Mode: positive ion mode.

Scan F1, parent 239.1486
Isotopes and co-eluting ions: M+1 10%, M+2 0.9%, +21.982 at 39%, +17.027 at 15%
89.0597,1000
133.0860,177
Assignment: [M+H]+ of C10H22O6, probably pentaethylene glycol, OCCOCCOCCOCCOCCO. Observed at 8.2 min.
Possible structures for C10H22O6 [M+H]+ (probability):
  pentaethylene glycol, OCCOCCOCCOCCOCCO (89%)
  other (11%)
Annotated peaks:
  89.0597 C4H9O2+ from *CCOCCO
  133.0860 C6H13O3+ from *CCOCCOCCO

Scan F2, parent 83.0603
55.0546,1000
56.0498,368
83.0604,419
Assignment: C4H7N2+; most likely C4H6N2 as [M+H]+. No structure assigned. The spectrum may be mixed. Observed at 8.3 min.

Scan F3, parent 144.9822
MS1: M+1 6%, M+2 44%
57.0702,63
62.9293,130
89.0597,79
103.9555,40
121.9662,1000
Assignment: No confident formula. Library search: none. Observed at 8.3 min.

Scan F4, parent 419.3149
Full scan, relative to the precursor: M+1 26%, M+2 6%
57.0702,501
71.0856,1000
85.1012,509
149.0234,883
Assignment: Ranked ion formulas (unconfirmed): C26H43O4+ (score 0.89, explains 100%). The first would be C26H42O4 as [M+H]+. If C26H43O4+: peaks explained: 149.0234 C8H5O3+, 85.1012 C6H13+, 71.0856 C5H11+, 57.0702 C4H9+. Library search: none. Observed at 8.3 min.

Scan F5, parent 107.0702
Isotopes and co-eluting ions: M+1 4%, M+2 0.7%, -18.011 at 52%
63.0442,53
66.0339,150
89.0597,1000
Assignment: [M+H]+ of C4H10O3; a weak lead is Diethylene glycol, OCCOCCO or something close to it. Observed at 8.3 min.
Possible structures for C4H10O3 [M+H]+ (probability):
  Diethylene glycol, OCCOCCO (46%)
  other (54%)
Annotated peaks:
  63.0442 C2H7O2+
  89.0597 C4H9O2+

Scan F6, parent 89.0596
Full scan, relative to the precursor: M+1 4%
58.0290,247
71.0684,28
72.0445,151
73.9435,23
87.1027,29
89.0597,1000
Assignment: Fragments with one fitting formula: 58.0290 C2H4NO+. No confident formula. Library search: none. Observed at 8.3 min.

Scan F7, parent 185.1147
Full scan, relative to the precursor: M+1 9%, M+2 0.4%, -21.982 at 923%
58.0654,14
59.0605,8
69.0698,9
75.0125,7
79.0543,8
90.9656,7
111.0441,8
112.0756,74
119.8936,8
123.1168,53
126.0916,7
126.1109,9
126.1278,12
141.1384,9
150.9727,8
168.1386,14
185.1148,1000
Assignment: Fragments with one fitting formula: 126.0916 C7H12NO+, 112.0756 C6H10NO+, 111.0441 C6H7O2+. No confident formula. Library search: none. Observed at 8.3 min.

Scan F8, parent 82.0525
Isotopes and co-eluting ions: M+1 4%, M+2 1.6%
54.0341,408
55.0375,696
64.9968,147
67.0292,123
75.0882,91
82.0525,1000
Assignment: Fragments with one fitting formula: 67.0292 C3H3N2+, 54.0341 C3H4N+. No confident formula. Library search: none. Observed at 8.3 min.

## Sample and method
Acquired on: Thermo Exactive Plus Orbitrap
Method: HILIC, positive mode
Run type: blank
Title: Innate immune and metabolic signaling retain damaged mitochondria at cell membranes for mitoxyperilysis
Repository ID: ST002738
